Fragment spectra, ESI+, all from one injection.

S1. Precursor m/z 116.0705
MAIN PEAKS, 25-100%: 70.065 [C4H8N+ (CH2O2 lost)]	74.931 | OTHER PEAKS, 0-25%: 56.965	71.069	116.071 [precursor]
ID: C5H10NO2+; most likely C5H9NO2 as [M+H]+. No structure assigned. Class: Carboxylic acids and derivatives. Retention time: 1.1 min.
Possible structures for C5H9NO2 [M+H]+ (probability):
- Proline, O=C(O)C1CCCN1 (0.44)
- 2-amino-3-methylbut-3-enoic acid, C=C(C)C(N)C(=O)O (0.05)
- not listed (0.51)

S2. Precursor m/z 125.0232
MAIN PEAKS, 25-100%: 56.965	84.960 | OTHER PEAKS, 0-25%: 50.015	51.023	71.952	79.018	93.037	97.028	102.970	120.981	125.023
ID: Likely inorganic or metal-containing ion. Retention time: 3.0 min.

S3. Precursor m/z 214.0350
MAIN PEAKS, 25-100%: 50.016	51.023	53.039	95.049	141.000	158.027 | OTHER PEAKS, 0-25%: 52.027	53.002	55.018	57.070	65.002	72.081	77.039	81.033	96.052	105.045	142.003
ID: By mass alone: 53.039 C4H5+, 51.023 C4H3+. Retention time: 3.0 min.

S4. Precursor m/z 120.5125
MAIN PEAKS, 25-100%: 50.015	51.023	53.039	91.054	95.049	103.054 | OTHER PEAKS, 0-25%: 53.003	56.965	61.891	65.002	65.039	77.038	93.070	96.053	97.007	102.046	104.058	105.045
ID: Not annotated. Retention time: 3.0 min.

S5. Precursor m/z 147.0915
MAIN PEAKS, 25-100%: 50.015 [C4H2+•]	104.049 [C7H6N+ (C2H5N lost)]	147.092 [precursor] | OTHER PEAKS, 0-25%: 51.023 [C4H3+ (C5H8N2 lost)]	53.002	53.039 [C4H5+ (C5H6N2 lost)]	55.055	55.935	56.965	57.070	64.927	65.039	91.054 [C7H7+ (C2H4N2 lost)]	95.049	97.008	105.053	118.065 [C8H8N+ (CH3N lost)]	119.085
ID: [M+H]+ of C9H10N2; best candidate, uncertain: 2-Phenyl-2-imidazoline, c1ccc(C2=NCCN2)cc1. Retention time: 3.4 min.
Possible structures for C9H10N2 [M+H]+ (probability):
- 2-Phenyl-2-imidazoline, c1ccc(C2=NCCN2)cc1 (0.67)
- not listed (0.33)

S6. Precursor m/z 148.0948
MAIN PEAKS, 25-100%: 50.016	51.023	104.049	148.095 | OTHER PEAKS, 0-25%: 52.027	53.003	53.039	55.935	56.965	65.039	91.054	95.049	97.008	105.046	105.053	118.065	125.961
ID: [M+H]+ of C9H10N2; best candidate, uncertain: 2-Phenyl-2-imidazoline, c1ccc(C2=NCCN2)cc1. What was isolated is the M+1 isotope of that ion. Retention time: 3.4 min.

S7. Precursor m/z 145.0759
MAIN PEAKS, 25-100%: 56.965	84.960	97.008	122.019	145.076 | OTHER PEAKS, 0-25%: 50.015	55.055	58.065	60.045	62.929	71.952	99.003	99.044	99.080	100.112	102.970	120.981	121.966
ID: Tentative composition C9H9N2+. This spectrum alone may not be enough to confirm it. Much of the strong signal is not assigned to this ion. Retention time: 4.0 min.

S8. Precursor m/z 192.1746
MAIN PEAKS, 25-100%: 91.054 [C7H7+ benzyl/tropylium]	192.175 [precursor] | OTHER PEAKS, 0-25%: 50.015	51.023	53.003	56.965	63.943	65.039	66.993	84.960	86.096 [C5H12N+]	92.058	100.112 [C6H14N+ (C7H8 lost)]	116.966	169.096
ID: [M]+ of C13H22N, probably Benzyl-triethylammonium, CC[N+](CC)(CC)Cc1ccccc1. Class: Benzene and substituted derivatives. Retention time: 5.2 min.
Possible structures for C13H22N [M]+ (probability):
- Benzyl-triethylammonium, CC[N+](CC)(CC)Cc1ccccc1 (0.72)
- not listed (0.28)

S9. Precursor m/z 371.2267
MAIN PEAKS, 25-100%: 89.060 [C4H9O2+ (*CCOCCO)]	133.086 [C6H13O3+ (*CCOCCOCCO)]	371.227 [precursor] | OTHER PEAKS, 0-25%: 59.044	177.113 [C8H17O4+ (*CCOCCOCCOCCO)]	182.111	260.801	357.324
ID: [M+H]+ of C16H34O9, probably Octaethylene glycol, OCCOCCOCCOCCOCCOCCOCCOCCO. Class: Organooxygen compounds. Retention time: 5.2 min.
Possible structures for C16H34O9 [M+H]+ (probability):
- Octaethylene glycol, OCCOCCOCCOCCOCCOCCOCCOCCO (0.89)
- not listed (0.11)

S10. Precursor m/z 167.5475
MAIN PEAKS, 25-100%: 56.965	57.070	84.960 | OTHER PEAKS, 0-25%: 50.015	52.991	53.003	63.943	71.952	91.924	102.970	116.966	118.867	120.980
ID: Likely inorganic or metal-containing ion. Retention time: 5.7 min.

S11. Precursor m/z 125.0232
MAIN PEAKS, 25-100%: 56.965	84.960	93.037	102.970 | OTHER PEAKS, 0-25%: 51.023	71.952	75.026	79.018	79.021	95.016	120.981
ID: Likely inorganic or metal-containing ion. Retention time: 5.8 min.

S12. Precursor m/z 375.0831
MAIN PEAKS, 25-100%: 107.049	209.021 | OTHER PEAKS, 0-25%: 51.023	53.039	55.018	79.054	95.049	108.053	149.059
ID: By mass alone: 107.049 C7H7O+, 95.049 C6H7O+, 55.018 C3H3O+, 53.039 C4H5+, 51.023 C4H3+. Ranked ion formulas (unconfirmed): C20H16NaO6+, score 0.48. Retention time: 6.4 min.

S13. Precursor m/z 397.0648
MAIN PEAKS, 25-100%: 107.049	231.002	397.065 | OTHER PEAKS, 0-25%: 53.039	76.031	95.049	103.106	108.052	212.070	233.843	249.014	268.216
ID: By mass alone: 107.049 C7H7O+, 95.049 C6H7O+, 53.039 C4H5+. Retention time: 6.5 min.

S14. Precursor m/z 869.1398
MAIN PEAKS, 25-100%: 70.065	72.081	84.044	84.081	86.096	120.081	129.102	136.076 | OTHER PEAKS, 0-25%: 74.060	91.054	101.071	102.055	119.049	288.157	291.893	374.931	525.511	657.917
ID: By mass alone: 136.076 C8H10NO+, 129.102 C6H13N2O+, 120.081 C8H10N+, 102.055 C4H8NO2+, 101.071 C4H9N2O+, 91.054 C7H7+, 86.096 C5H12N+, 84.081 C5H10N+, 84.044 C4H6NO+, 74.060 C3H8NO+, 72.081 C4H10N+, 70.065 C4H8N+. Retention time: 9.2 min.

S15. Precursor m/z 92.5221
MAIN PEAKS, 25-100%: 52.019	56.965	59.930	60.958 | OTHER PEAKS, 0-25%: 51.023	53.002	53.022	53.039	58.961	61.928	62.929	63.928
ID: No confident match or formula. Retention time: 9.4 min.

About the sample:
Organism or sample type: Homo sapiens
Mass spectrometer: Q Exactive
Material: plasma
Clinical group: first episode psychosis
Dataset: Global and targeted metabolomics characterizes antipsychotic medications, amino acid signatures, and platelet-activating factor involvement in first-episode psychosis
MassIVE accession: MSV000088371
